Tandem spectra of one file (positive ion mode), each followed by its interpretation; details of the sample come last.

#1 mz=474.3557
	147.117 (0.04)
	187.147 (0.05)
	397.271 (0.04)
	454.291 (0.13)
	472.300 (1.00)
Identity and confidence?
Ion formula probably C29H48NO4+. Much of the strong signal is not assigned to this ion. Eluted at 5.4 min.

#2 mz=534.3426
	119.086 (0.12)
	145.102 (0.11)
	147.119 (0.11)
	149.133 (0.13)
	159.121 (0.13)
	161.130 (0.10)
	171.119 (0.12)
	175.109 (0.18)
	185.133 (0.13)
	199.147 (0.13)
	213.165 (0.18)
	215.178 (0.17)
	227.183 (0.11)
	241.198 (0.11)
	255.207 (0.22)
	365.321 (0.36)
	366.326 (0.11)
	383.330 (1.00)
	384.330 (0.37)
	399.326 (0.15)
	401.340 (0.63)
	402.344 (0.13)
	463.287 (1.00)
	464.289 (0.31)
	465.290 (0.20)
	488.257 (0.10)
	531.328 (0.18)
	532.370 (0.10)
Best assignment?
Ion formula probably C27H52NO7S+. Eluted at 5.4 min.

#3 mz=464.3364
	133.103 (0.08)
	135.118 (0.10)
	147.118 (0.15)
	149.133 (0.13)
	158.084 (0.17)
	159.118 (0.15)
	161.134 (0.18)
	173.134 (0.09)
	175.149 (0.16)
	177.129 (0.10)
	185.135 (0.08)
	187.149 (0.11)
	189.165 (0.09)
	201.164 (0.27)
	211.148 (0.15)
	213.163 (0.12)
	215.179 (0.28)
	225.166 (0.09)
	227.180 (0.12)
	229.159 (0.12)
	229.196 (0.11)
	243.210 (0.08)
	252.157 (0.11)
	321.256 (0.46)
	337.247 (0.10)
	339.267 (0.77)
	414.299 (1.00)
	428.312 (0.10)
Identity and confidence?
[M+H]+ of C27H45NO5; a weak lead is COC1CCC2(C)C(C1)CC(O)C1C2CCC2(C)C(C(C)CCC(=O)NCC(=O)O)CCC12 or something close to it. Class: Steroids and steroid derivatives. Estimated probability 0.51. Eluted at 5.5 min.
Candidates for C27H45NO5 [M+H]+, with the chance of each: COC1CCC2(C)C(C1)CC(O)C1C2CCC2(C)C(C(C)CCC(=O)NCC(=O)O)CCC12 (0.36) | COC1CC2CC(O)CCC2(C)C2CCC3(C)C(C(C)CCC(=O)NCC(=O)O)CCC3C12 (0.18) | COC1CCC2(C)C(CCC3C2CC(O)C2(C)C(C(C)CCC(=O)NCC(=O)O)CCC32)C1 (0.06) | other (0.40)
Fragment ions: 133.103 C10H13+ | 135.118 C10H15+ | 147.118 C11H15+ | 149.133 C11H17+ | 159.118 C12H15+ | 161.134 C12H17+ | 173.134 C13H17+ | 175.149 C13H19+ | 177.129 C12H17O+ | 187.149 C14H19+ | 189.165 C14H21+ | 201.164 C15H21+ | 211.148 C16H19+ | 213.163 C16H21+ | 215.179 C16H23+ | 225.166 C17H21+ | 227.180 C17H23+ | 229.159 C16H21O+ | 229.196 C17H25+ | 243.210 C18H27+ | 414.299 C26H40NO3+ (CH6O2 lost)

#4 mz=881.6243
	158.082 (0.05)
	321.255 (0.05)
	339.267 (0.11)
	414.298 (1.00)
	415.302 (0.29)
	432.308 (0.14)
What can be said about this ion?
[M+H]+ of C52H84N2O9; best candidate, uncertain: CC(CCC(=O)NCC(=O)OC1CCC2(C)C(C1)CC(O)C1C2CCC2(C)C(C(C)CCC(=O)NCC(=O)O)CCC12)C1CCC2C3C(O)CC4CC(O)CCC4(C)C3CCC12C. A better scan would help confirm this. Estimated probability 0.55. Eluted at 5.5 min.
Candidates for C52H84N2O9 [M+H]+, with the chance of each: CC(CCC(=O)NCC(=O)OC1CCC2(C)C(C1)CC(O)C1C2CCC2(C)C(C(C)CCC(=O)NCC(=O)O)CCC12)C1CCC2C3C(O)CC4CC(O)CCC4(C)C3CCC12C (0.55) | CC(CCC(=O)NCC(=O)O)C1CCC2C3C(O)CC4CC(OC(=O)CNC(=O)CCC(C)C5CCC6C7CCC8CC(O)CCC8(C)C7CC(O)C56C)CCC4(C)C3CCC12C (0.07) | other (0.38)
Fragment ions: 158.082 C7H12NO3+ | 321.255 C19H33N2O2+ | 339.267 C19H35N2O3+

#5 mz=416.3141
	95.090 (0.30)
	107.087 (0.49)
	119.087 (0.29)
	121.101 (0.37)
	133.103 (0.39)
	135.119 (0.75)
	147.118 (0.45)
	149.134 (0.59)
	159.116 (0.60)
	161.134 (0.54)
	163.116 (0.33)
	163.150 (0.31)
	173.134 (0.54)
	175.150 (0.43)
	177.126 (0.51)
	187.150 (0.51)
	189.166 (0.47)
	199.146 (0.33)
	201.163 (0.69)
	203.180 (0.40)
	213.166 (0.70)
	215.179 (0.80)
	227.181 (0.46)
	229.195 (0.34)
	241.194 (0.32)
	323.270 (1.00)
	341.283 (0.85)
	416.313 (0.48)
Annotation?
The ion is C26H42NO3+. Class: Steroids and steroid derivatives. Estimated probability 1.00. Eluted at 5.9 min.
Fragment ions: 107.087 C8H11+ | 119.087 C9H11+ | 121.101 C9H13+ | 135.119 C10H15+ | 147.118 C11H15+ | 149.134 C11H17+ | 161.134 C12H17+ | 163.150 C12H19+ | 173.134 C13H17+ | 175.150 C13H19+ | 187.150 C14H19+ | 189.166 C14H21+ | 201.163 C15H21+ | 203.180 C15H23+ | 213.166 C16H21+ | 215.179 C16H23+ | 227.181 C17H23+ | 229.195 C17H25+ | 341.283 C24H37O+ (C2H5NO2 lost) | 416.313 C26H42NO3+ precursor

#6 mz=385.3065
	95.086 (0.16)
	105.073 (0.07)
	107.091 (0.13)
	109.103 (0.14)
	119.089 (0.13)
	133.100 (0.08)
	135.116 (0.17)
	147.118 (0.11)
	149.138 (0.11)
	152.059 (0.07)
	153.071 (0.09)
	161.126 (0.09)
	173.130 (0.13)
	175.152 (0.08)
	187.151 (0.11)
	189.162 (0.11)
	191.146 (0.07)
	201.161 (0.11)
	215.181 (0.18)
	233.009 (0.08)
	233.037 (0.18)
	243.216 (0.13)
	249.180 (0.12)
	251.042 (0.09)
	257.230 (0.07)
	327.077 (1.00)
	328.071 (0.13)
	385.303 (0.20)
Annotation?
Ion formula probably C26H41O2+. A better scan would help confirm this. Much of the strong signal is not assigned to this ion. Eluted at 6.1 min.

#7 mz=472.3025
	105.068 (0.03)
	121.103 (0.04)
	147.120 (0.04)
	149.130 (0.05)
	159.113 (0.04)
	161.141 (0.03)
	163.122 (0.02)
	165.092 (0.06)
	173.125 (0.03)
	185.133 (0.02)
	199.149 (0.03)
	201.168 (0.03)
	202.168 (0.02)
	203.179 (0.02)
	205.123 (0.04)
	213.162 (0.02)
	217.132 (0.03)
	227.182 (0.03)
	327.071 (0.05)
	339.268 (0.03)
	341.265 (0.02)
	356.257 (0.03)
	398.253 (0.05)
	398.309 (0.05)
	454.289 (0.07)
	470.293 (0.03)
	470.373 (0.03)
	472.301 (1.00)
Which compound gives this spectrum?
The ion is C26H43NNaO5+. Class: Steroids and steroid derivatives. This ion alone may not settle the call. Estimated probability 0.95. Eluted at 6.1 min.
Fragment ions: 121.103 C9H13+ | 165.092 C10H13O2+ | 199.149 C15H19+ | 205.123 C13H17O2+ | 227.182 C17H23+ | 356.257 C21H35NNaO2+ | 398.309 C26H40NO2+ (H3NaO3 lost) | 472.301 C26H43NNaO5+ precursor

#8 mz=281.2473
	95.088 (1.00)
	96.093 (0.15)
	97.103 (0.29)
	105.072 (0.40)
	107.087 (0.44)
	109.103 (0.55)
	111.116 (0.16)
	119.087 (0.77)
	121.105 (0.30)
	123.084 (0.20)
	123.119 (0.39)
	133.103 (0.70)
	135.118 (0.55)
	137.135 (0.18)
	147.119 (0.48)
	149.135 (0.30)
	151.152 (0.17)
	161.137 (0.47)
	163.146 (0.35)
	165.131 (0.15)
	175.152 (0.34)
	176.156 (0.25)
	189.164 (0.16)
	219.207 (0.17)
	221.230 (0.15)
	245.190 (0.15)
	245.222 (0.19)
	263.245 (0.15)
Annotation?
The ion is C18H33O2+. Estimated probability 1.00. Eluted at 6.2 min.
Fragment ions: 97.103 C7H13+ | 107.087 C8H11+ | 109.103 C8H13+ | 111.116 C8H15+ | 119.087 C9H11+ | 123.119 C9H15+ | 133.103 C10H13+ | 135.118 C10H15+ | 147.119 C11H15+ | 149.135 C11H17+

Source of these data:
Source given for the study: animalia
Instrument: maXis
Preparation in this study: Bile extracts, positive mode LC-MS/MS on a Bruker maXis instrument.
Method: positive mode LC-MS/MS, maXis
Material: bile
Dataset: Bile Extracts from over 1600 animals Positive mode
